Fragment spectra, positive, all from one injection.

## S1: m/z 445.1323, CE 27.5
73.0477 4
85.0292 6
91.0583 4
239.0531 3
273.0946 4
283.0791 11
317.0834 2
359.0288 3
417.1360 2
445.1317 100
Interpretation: Mass differences fit C6H10O5 to 283.0791. Small ions: 85.0292 C4H5O2+. Formula: undetermined. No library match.

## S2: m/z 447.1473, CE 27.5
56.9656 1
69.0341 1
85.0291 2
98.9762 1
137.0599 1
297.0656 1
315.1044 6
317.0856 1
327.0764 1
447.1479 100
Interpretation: Mass differences fit C5H8O4 to 315.1044. Small ions: 85.0291 C4H5O2+, 69.0341 C4H5O+. Formula: undetermined. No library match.

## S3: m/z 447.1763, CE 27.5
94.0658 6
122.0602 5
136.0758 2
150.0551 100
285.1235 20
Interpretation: Mass differences fit C6H10O5 to 285.1235. Formula candidates: C22H27N2O8+ 0.83. Top candidate: [M+H]+ of C22H26N2O8. If C22H27N2O8+: main product ions: 285.1235 C16H17N2O3+, 150.0551 C8H8NO2+, 122.0602 C7H8NO+, 94.0658 C6H8N+. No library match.

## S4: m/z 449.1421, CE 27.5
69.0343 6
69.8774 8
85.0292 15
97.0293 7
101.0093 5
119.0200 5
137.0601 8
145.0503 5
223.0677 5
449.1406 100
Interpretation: Small ions: 145.0503 C6H9O4+, 137.0601 C8H9O2+, 85.0292 C4H5O2+. Formula: undetermined. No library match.

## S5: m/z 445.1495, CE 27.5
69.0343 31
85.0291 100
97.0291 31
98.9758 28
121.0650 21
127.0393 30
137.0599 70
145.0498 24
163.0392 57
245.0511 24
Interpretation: Ion formula probably C23H25O9+. Estimated probability 0.83.
Fragment ions: 69.0343: C4H5O+; 85.0291: C4H5O2+; 97.0291: C5H5O2+; 121.0650: C8H9O+; 127.0393: C6H7O3+; 137.0599: C8H9O2+; 145.0498: C6H9O4+; 163.0392: C9H7O3+

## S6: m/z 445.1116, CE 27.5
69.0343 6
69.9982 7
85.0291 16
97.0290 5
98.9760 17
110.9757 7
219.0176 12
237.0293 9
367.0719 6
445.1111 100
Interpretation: Small ions: 97.0290 C5H5O2+, 85.0291 C4H5O2+. Formula: undetermined. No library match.

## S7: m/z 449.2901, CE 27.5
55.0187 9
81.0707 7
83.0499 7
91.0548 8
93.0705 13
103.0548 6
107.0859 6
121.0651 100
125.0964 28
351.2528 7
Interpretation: Formula candidates: C26H41O6+ 0.77. If C26H41O6+: peaks explained: 351.2528 C21H35O4+, 125.0964 C8H13O+, 121.0651 C8H9O+, 107.0859 C8H11+, 103.0548 C8H7+, 93.0705 C7H9+, 91.0548 C7H7+, 83.0499 C5H7O+, 81.0707 C6H9+, 55.0187 C3H3O+. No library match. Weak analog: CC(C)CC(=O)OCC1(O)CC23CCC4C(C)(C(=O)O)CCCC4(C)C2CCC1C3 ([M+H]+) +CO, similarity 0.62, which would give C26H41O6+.

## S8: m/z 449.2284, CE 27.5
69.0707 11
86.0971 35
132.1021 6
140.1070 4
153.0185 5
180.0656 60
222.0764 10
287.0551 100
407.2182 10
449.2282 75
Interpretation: Formula candidates: C23H33N2O7+ 0.71. Top candidate: [M+H]+ of C23H32N2O7. If C23H33N2O7+: fragments: 407.2182 C21H31N2O6+, 222.0764 C11H12NO4+, 180.0656 C9H10NO3+, 153.0185 C7H5O4+, 132.1021 C6H14NO2+, 86.0971 C5H12N+, 69.0707 C5H9+. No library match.

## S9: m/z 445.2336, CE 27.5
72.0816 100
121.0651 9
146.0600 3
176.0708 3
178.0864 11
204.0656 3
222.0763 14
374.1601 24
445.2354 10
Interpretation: Ion formula probably C24H33N2O6+. Estimated probability 0.64.
Fragment ions: 72.0816: C4H10N+; 121.0651: C8H9O+; 178.0864: C10H12NO2+; 222.0763: C11H12NO4+; 374.1601: C20H24NO6+ (C4H9N lost); 445.2354: precursor

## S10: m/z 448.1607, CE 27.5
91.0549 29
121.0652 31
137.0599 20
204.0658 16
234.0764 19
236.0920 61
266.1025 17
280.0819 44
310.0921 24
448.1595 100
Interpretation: Ion formula probably C22H26NO9+. Estimated probability 0.84.
Fragment ions: 91.0549: C7H7+; 121.0652: C8H9O+; 137.0599: C8H9O2+; 204.0658: C11H10NO3+; 234.0764: C12H12NO4+; 236.0920: C12H14NO4+; 266.1025: C13H16NO5+ (C9H10O4 lost); 280.0819: C13H14NO6+ (C9H12O3 lost); 310.0921: C14H16NO7+ (C8H10O2 lost); 448.1595: precursor

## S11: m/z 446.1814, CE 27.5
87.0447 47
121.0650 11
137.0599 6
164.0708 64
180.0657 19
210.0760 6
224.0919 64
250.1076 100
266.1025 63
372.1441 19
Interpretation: Ion formula probably C23H28NO8+. Estimated probability 0.80.
Fragment ions: 87.0447: C4H7O2+; 121.0650: C8H9O+; 137.0599: C8H9O2+; 164.0708: C9H10NO2+; 180.0657: C9H10NO3+; 210.0760: C10H12NO4+; 224.0919: C11H14NO4+; 250.1076: C13H16NO4+ (C10H12O4 lost); 266.1025: C13H16NO5+ (C10H12O3 lost); 372.1441: C20H22NO6+ (C3H6O2 lost)

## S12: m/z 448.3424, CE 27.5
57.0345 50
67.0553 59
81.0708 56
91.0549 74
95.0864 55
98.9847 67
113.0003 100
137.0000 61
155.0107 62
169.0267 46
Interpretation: Ion formula probably C27H46NO4+. Estimated probability 0.59.
Fragment ions: 57.0345: C3H5O+; 67.0553: C5H7+; 81.0708: C6H9+; 91.0549: C7H7+; 95.0864: C7H11+

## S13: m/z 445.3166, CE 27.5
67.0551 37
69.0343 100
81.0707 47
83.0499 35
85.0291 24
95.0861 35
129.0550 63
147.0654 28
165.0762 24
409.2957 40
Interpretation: Tentatively the lipid FA 18:2 ester of mannitol (C24H44O7, [M+H]+). Estimated probability 0.51.
Fragment ions: 67.0551: C5H7+; 69.0343: C4H5O+; 81.0707: C6H9+; 83.0499: C5H7O+; 85.0291: C4H5O2+; 95.0861: C7H11+; 129.0550: C6H9O3+; 147.0654: C6H11O4+; 165.0762: C6H13O5+; 409.2957: C24H41O5+ (2 H2O lost)

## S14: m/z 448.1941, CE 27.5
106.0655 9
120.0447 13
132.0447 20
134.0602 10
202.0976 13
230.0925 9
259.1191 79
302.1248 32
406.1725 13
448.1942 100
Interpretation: Tentatively NC1=NC2NCC(CNc3ccc(C(=O)NC(CCC(=O)O)C(=O)O)cc3)NC2C(=O)N1 (C19H25N7O6, [M+H]+). Likely class: Carboxylic acids and derivatives. Estimated probability 0.57.
Candidates for C19H25N7O6 [M+H]+, with the chance of each: NC1=NC2NCC(CNc3ccc(C(=O)NC(CCC(=O)O)C(=O)O)cc3)NC2C(=O)N1 (0.57); none of these (0.43)
Fragment ions: 106.0655: C7H8N+; 120.0447: C7H6NO+; 132.0447: C8H6NO+; 134.0602: C8H8NO+; 202.0976: C11H12N3O+; 230.0925: C12H12N3O2+; 302.1248: C14H16N5O3+ (C5H10N2O3 lost); 406.1725: C18H24N5O6+ (CH2N2 lost); 448.1942: precursor

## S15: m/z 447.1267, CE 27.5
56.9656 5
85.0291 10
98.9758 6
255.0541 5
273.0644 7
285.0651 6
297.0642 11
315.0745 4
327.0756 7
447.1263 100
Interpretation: Small ions: 85.0291 C4H5O2+. Formula: undetermined. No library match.

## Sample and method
Source given for the study: Osmanthus fragrans
MS platform: Q Exactive
Dataset: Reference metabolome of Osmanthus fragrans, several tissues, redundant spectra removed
